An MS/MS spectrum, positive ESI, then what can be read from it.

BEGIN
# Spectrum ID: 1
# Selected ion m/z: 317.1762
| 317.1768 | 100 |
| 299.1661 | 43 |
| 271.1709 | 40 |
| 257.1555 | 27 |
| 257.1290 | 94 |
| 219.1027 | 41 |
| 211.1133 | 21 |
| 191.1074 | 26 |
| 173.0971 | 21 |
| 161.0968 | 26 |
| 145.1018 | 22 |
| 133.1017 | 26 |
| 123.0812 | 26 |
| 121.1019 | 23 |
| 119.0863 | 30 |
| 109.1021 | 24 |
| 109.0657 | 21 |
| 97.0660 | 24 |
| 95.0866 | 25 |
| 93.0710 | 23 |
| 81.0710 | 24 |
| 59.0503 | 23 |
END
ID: Ion C19H25O4+, likely [M+H]+ of C19H24O4; structure open. tR 8.9 min.
Peaks: m/z 317.1768 C19H25O4+ (precursor); m/z 299.1661 C19H23O3+; m/z 271.1709 C18H23O2+; m/z 257.1555 C17H21O2+; m/z 219.1027 C13H15O3+; m/z 211.1133 C15H15O+; m/z 191.1074 C12H15O2+; m/z 173.0971 C12H13O+; m/z 161.0968 C11H13O+; m/z 145.1018 C11H13+; m/z 119.0863 C9H11+; m/z 109.1021 C8H13+; m/z 109.0657 C7H9O+; m/z 97.0660 C6H9O+; m/z 95.0866 C7H11+; m/z 93.0710 C7H9+; m/z 81.0710 C6H9+; m/z 59.0503 C3H7O+

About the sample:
Source given for the study: environmental samples
Sample: extract: PPL solid-phase extraction; method: laboratory 12; material: algae extract 45% in marine DOM
Data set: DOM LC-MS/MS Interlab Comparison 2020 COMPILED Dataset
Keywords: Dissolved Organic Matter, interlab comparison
